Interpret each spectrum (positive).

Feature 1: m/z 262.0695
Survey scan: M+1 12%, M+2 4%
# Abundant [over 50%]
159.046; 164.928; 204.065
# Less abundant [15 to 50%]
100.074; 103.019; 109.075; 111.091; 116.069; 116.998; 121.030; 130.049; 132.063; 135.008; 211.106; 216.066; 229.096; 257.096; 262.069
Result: By mass alone: 130.049 C5H8NO3+, 111.091 C6H11N2+, 109.075 C6H9N2+. No formula scored well. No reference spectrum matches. Retention 13.5 min. Collision energy 18.5.

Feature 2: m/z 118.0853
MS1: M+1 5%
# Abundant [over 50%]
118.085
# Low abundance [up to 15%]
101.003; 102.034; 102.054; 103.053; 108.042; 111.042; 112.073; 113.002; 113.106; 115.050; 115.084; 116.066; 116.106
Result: Ion formula C5H12NO2+; adduct and structure open. Retention 13.5 min. Collision energy 7.

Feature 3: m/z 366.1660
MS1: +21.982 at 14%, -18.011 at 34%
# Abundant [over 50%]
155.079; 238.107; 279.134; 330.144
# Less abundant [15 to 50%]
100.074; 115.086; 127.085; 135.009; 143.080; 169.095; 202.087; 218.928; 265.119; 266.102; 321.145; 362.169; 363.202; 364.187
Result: Precursor loses 2 H2O to 330.144, CH3NO to 321.145. By mass alone: 143.080 C6H11N2O2+, 115.086 C5H11N2O+. No formula scored well. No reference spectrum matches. Retention 13.5 min. Collision energy 27.

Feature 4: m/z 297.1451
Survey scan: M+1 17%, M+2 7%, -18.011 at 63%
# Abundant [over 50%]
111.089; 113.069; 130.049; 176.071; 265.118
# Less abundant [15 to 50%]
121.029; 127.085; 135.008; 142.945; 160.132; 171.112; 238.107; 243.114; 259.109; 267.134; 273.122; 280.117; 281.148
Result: Precursor loses NH3 to 280.117, CH2O to 267.134, CH4O to 265.118, 3 H2O to 243.114. By mass alone: 160.132 C8H18NO2+, 130.049 C5H8NO3+. No formula scored well. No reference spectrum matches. Retention 13.5 min. Collision energy 21.

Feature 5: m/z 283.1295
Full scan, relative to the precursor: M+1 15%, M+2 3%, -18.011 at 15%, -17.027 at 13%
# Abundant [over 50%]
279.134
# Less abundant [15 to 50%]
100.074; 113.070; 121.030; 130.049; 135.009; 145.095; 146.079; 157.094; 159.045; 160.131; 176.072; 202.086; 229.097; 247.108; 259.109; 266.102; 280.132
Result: Reads as metal adduct ion. Retention 13.4 min. Collision energy 20.

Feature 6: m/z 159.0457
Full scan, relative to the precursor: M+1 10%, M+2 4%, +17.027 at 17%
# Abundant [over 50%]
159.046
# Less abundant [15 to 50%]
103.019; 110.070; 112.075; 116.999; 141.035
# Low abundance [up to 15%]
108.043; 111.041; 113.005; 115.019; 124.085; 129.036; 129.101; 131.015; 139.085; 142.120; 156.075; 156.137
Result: Precursor loses H2O to 141.035, CH2O to 129.036, C3H6 to 116.999, C2H6O to 113.005. By mass alone: 110.070 C5H8N3+. No formula scored well. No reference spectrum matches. Retention 13.5 min. Collision energy 10.

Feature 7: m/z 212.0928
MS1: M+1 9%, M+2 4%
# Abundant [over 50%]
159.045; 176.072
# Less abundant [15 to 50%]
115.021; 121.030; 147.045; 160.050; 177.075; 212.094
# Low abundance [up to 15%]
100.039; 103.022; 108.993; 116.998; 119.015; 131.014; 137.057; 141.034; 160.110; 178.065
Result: Precursor loses 2 H2O to 176.072, C3H9NO2 to 121.030. By mass alone: 100.039 C4H6NO2+. No formula scored well. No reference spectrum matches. Retention 13.5 min. Collision energy 14.5.

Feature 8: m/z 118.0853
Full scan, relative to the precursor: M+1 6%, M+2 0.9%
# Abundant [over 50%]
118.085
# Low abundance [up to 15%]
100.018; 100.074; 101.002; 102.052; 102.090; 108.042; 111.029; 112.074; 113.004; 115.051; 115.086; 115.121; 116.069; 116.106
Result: Ion formula C5H12NO2+; adduct and structure open. Retention 13.4 min. Collision energy 7.

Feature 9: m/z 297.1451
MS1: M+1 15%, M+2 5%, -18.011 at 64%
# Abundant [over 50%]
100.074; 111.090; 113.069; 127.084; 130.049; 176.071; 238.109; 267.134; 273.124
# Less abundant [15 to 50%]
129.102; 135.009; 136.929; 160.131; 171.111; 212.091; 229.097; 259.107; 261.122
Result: Precursor loses CH2O to 267.134. By mass alone: 130.049 C5H8NO3+, 129.102 C6H13N2O+, 113.069 C5H9N2O+, 111.090 C6H11N2+. No formula scored well. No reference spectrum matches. Retention 13.4 min. Collision energy 21.

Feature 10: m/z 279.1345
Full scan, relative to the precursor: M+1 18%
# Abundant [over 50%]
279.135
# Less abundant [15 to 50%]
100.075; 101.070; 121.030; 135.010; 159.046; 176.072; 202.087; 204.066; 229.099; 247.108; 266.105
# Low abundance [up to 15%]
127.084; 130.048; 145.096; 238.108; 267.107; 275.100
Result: Precursor loses CH4O to 247.108. By mass alone: 145.096 C6H13N2O2+, 130.048 C5H8NO3+, 101.070 C4H9N2O+. Ranked ion formulas (unconfirmed): C11H23N2O4S+ (82% of fragment height). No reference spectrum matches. Retention 13.4 min. Collision energy 20.

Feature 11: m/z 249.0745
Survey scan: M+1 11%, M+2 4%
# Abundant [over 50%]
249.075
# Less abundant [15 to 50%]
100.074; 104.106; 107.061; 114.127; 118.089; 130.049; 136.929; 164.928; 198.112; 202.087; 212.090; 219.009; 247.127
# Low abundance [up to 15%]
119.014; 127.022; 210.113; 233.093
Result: By mass alone: 130.049 C5H8NO3+, 104.106 C5H14NO+. No formula scored well. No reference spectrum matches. Retention 13.5 min. Collision energy 17.

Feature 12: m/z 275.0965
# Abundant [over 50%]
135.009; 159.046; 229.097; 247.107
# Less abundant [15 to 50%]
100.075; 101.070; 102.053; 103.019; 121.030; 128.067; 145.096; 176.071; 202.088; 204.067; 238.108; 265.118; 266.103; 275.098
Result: By mass alone: 145.096 C6H13N2O2+, 102.053 C4H8NO2+, 101.070 C4H9N2O+. No formula scored well. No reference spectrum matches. Retention 13.4 min. Collision energy 20.

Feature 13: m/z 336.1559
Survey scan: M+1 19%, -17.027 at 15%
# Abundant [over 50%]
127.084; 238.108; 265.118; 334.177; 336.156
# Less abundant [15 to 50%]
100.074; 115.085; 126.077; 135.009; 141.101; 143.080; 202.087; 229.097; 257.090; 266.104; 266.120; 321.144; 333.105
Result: By mass alone: 143.080 C6H11N2O2+. No formula scored well. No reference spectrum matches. Retention 13.4 min. Collision energy 24.

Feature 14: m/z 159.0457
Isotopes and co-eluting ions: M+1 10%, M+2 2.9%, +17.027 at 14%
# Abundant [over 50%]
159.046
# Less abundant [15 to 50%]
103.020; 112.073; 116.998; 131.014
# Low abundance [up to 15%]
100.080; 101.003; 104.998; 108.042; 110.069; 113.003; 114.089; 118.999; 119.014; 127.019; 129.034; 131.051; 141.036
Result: Precursor loses H2O to 141.036, C2H4 to 131.014, CH2O to 129.034, C3H6 to 116.998. No formula scored well. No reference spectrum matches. Retention 13.4 min. Collision energy 10.

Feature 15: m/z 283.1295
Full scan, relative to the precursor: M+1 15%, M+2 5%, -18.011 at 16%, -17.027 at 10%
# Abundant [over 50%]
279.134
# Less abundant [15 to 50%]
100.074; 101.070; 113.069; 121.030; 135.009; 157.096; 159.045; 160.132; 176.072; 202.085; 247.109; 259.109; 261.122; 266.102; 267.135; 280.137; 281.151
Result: Reads as metal adduct ion. Retention 13.5 min. Collision energy 20.

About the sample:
Source: Homo sapiens
Mass spectrometer: Agilent 6550 QTOF
Material: follicular fluid
Method: HILIC positive mode
Clinical group: unexplained infertility
Run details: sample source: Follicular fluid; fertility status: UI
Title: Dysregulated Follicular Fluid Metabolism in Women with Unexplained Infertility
